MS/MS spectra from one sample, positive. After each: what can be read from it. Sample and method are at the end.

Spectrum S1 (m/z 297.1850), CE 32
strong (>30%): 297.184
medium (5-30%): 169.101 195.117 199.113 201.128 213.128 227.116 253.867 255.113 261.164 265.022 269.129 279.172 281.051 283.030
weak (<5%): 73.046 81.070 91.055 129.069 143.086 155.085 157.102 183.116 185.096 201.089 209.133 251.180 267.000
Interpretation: Tentative composition C20H25O2+. This scan alone may not settle the call. The spectrum may be mixed. tR 11.6 min.

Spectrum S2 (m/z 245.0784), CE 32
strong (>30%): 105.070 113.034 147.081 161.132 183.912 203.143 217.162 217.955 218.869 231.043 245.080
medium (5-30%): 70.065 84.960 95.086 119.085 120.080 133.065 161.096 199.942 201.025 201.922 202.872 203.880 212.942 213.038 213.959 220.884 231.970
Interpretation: By mass alone: 119.085 C9H11+, 113.034 C4H5N2O2+, 105.070 C8H9+, 95.086 C7H11+, 70.065 C4H8N+. Possible markers: 70.065 (proline immonium). The spectrum may be mixed. tR 11.6 min.

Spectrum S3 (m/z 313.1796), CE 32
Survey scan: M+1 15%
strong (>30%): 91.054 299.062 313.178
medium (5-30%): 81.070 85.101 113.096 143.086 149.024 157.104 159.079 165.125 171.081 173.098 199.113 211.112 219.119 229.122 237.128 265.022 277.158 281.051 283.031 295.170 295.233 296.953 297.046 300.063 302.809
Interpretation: Precursor loses H2O to 295.170. By mass alone: 143.086 C11H11+, 113.096 C7H13O+, 91.054 C7H7+, 85.101 C6H13+, 81.070 C6H9+. Possible markers: 91.054 (benzyl or tropylium). tR 11.6 min.

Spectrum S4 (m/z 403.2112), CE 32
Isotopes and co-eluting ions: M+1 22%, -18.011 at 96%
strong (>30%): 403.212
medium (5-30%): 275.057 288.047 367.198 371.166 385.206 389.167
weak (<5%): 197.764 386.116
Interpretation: Tentative composition C23H31O6+. This scan alone may not settle the call. tR 11.6 min.

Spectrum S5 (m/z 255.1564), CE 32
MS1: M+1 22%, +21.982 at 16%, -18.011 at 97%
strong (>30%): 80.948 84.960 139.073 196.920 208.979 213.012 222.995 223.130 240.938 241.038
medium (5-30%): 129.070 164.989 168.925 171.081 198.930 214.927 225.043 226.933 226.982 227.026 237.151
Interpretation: Precursor loses CH4O to 223.130. tR 11.7 min.

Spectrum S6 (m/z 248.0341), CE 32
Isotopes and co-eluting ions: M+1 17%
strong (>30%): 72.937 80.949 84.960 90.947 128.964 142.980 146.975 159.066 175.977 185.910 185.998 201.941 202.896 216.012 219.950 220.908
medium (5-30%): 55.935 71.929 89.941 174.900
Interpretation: Likely inorganic or metal-containing ion. Confidence 0.80. tR 11.7 min.

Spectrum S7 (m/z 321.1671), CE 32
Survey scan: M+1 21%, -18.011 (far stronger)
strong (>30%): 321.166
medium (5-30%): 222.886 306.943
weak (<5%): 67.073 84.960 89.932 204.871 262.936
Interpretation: Tentative composition C16H26NaO5+. This scan alone may not settle the call. tR 11.7 min.

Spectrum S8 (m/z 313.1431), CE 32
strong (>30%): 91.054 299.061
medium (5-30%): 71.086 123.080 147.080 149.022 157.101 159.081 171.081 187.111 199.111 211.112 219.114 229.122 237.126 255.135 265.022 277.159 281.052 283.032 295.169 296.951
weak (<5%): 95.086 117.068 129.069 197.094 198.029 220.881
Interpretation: By mass alone: 91.054 C7H7+, 71.086 C5H11+. Possible markers: 91.054 (benzyl or tropylium). The spectrum may be mixed. tR 11.7 min.

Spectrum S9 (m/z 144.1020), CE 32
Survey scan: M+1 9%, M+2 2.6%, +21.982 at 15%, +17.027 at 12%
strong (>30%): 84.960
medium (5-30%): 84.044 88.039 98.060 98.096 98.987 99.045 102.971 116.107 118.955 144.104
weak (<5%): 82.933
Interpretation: Composition C7H14NO2+; not identified further. Much of the strong signal is not assigned to this ion. tR 11.7 min.

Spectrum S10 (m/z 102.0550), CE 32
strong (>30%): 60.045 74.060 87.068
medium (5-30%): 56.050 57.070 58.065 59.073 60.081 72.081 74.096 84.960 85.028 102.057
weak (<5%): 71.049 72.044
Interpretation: Ion C4H8NO2+, likely [M+H]+ of C4H7NO2; structure open. The spectrum may be mixed. tR 11.7 min.

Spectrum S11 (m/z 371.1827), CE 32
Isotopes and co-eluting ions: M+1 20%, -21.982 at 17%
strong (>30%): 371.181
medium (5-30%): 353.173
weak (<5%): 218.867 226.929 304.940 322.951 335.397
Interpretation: Precursor loses H2O to 353.173. Formula candidates: C20H28NaO5+ (29% of fragment height). tR 11.7 min.

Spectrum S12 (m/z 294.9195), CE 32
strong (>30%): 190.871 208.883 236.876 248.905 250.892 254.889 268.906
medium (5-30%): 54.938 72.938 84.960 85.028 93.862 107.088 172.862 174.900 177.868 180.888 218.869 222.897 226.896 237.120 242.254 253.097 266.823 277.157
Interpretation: Likely inorganic or metal-containing ion. Confidence 0.80. The spectrum may be mixed. tR 11.7 min.

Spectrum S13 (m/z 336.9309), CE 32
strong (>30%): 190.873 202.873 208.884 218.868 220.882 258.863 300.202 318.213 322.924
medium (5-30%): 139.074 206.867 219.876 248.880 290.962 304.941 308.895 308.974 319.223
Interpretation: Likely inorganic or metal-containing ion. Confidence 0.80. The spectrum may be mixed. tR 11.7 min.

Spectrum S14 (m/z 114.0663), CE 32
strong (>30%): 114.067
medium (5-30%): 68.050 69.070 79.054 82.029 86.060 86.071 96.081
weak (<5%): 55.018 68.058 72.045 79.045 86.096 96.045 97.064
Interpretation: Composition C4H8N3O+; not identified further. The spectrum may be mixed. tR 11.7 min.

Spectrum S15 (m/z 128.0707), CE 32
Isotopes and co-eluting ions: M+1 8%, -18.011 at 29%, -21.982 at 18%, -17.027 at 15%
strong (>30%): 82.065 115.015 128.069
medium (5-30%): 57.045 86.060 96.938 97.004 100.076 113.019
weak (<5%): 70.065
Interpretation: Composition C6H10NO2+; not identified further. Much of the strong signal is not assigned to this ion. tR 11.7 min.

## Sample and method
Species: Homo sapiens
Acquired on: Thermo Q Exactive HF-X Orbitrap
Study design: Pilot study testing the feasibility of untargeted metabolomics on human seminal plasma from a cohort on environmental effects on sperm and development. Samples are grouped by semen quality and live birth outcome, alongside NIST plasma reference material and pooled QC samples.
Clinical group: normal semen quality
Birth outcome: Not-live birth
Material: seminal plasma
Run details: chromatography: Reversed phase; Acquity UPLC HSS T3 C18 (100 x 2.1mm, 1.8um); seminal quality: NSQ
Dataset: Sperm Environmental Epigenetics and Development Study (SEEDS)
